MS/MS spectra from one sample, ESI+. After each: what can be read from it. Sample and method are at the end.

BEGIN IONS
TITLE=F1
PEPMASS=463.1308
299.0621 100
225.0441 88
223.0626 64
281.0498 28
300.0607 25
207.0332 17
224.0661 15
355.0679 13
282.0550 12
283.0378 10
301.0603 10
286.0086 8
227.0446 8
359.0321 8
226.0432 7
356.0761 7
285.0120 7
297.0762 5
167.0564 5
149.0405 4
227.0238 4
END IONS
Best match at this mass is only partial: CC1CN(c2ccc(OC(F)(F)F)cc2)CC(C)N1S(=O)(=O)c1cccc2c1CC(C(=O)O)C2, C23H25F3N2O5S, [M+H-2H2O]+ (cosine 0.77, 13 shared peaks). Eluted at 8.2 min.

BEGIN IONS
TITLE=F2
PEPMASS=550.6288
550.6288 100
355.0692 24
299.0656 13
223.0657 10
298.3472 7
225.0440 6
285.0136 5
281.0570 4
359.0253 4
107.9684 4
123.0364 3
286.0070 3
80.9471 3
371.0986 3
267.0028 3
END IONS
Likely siloxane background ion. Estimated probability 0.95. Eluted at 8.9 min.

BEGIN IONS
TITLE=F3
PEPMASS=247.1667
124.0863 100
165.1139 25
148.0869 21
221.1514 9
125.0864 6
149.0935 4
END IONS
Ion formula probably C12H19N6+. Estimated probability 0.74. Eluted at 9.3 min.
Assigned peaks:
124.0863 = C6H10N3+
148.0869 = C8H10N3+
165.1139 = C8H13N4+
221.1514 = C10H17N6+

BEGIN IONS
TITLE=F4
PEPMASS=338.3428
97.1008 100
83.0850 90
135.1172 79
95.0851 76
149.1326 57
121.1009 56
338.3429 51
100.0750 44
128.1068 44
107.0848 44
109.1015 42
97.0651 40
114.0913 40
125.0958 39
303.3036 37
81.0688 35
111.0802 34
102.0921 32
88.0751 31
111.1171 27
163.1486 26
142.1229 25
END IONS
Ion C22H44NO+, likely [M+H]+ of C22H43NO; structure open. Estimated probability 0.95. Eluted at 10.3 min.
Assigned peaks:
81.0688 = C6H9+
83.0850 = C6H11+
88.0751 = C4H10NO+
95.0851 = C7H11+
97.0651 = C6H9O+
97.1008 = C7H13+
100.0750 = C5H10NO+
102.0921 = C5H12NO+
107.0848 = C8H11+
109.1015 = C8H13+
111.0802 = C7H11O+
111.1171 = C8H15+
114.0913 = C6H12NO+
121.1009 = C9H13+
125.0958 = C8H13O+
128.1068 = C7H14NO+
135.1172 = C10H15+
142.1229 = C8H16NO+
149.1326 = C11H17+
163.1486 = C12H19+
303.3036 = C22H39+
338.3429 = C22H44NO+ (precursor)

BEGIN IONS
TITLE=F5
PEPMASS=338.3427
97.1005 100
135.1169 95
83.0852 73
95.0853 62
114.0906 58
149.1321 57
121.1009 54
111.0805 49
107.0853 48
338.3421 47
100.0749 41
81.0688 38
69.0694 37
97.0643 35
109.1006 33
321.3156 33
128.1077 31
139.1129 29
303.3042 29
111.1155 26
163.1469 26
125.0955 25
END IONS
Ion C22H44NO+, likely [M+H]+ of C22H43NO; structure open. Likely class: Fatty Acyls. Estimated probability 0.96. Eluted at 10.8 min.
Assigned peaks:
69.0694 = C5H9+
81.0688 = C6H9+
83.0852 = C6H11+
95.0853 = C7H11+
97.0643 = C6H9O+
97.1005 = C7H13+
100.0749 = C5H10NO+
107.0853 = C8H11+
109.1006 = C8H13+
111.0805 = C7H11O+
114.0906 = C6H12NO+
121.1009 = C9H13+
125.0955 = C8H13O+
128.1077 = C7H14NO+
135.1169 = C10H15+
139.1129 = C9H15O+
149.1321 = C11H17+
303.3042 = C22H39+
321.3156 = C22H41O+
338.3421 = C22H44NO+ (precursor)

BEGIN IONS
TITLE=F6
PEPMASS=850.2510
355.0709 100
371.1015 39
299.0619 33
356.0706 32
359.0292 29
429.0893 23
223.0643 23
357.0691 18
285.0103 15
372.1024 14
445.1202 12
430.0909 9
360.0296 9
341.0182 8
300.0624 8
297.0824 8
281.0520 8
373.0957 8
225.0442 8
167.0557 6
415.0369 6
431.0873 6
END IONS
Likely siloxane background ion. Estimated probability 0.95. Eluted at 10.8 min.

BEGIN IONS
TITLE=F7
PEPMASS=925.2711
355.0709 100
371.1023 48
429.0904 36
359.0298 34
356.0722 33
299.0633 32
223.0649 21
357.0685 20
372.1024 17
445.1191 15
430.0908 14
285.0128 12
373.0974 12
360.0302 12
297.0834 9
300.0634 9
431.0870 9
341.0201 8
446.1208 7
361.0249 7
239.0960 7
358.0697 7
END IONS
Likely siloxane background ion. Estimated probability 0.95. Eluted at 11.3 min.

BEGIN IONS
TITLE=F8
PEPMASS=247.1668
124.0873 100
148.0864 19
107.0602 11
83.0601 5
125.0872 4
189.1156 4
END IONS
Ion formula probably C12H19N6+. Estimated probability 0.74. Eluted at 11.3 min.
Assigned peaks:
83.0601 = C4H7N2+
107.0602 = C6H7N2+
124.0873 = C6H10N3+
148.0864 = C8H10N3+

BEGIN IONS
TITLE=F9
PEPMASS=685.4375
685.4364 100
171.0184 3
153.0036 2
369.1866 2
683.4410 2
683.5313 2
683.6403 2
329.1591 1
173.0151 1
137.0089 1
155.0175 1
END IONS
Ion formula C42H63NaO4P+; adduct and structure open. This ion alone may not settle the call. Eluted at 11.6 min.

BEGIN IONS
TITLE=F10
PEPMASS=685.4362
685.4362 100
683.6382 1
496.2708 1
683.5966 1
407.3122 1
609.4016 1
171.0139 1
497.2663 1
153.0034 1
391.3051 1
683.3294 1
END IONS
Ion formula probably C42H63NaO4P+. This ion alone may not settle the call. Eluted at 11.6 min.

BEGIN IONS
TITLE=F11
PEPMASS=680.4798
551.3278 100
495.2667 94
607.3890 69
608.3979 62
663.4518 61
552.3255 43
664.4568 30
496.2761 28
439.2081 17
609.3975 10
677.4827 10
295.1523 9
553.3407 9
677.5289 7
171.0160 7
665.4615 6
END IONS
Ion formula probably C42H67NO4P+. Likely class: Organic phosphoric acids and derivatives. Estimated probability 0.86. Eluted at 11.7 min.
Assigned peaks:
495.2667 = C30H40O4P+
496.2761 = C30H41O4P+•
551.3278 = C34H48O4P+
552.3255 = C33H47NO4P+
553.3407 = C34H50O4P+
607.3890 = C38H56O4P+
608.3979 = C38H57O4P+•
609.3975 = C37H56NO4P+•
663.4518 = C42H64O4P+

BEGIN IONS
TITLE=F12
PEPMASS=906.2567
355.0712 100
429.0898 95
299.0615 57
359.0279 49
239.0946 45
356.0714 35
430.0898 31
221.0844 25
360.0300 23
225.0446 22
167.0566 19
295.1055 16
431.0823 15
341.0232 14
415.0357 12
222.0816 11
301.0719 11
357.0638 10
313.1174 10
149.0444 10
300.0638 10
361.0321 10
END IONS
Likely siloxane background ion. This scan alone may not settle the call. Estimated probability 0.93. Eluted at 11.8 min.

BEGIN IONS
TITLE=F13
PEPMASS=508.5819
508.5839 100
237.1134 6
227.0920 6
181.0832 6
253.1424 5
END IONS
Ion formula probably C35H74N+. Eluted at 12.3 min.

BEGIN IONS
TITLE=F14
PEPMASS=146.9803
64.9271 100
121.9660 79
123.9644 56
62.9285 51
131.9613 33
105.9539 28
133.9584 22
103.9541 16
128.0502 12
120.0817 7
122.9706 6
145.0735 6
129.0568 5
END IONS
Likely inorganic or metal-containing ion. Estimated probability 0.80. Eluted at 13.1 min.

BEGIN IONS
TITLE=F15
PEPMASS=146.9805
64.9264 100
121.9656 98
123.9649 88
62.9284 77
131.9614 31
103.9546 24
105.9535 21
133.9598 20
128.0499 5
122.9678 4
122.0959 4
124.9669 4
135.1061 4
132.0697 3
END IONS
Likely inorganic or metal-containing ion. Estimated probability 0.80. Eluted at 13.1 min.

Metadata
Acquired on: maXis
Run type: blank
Method: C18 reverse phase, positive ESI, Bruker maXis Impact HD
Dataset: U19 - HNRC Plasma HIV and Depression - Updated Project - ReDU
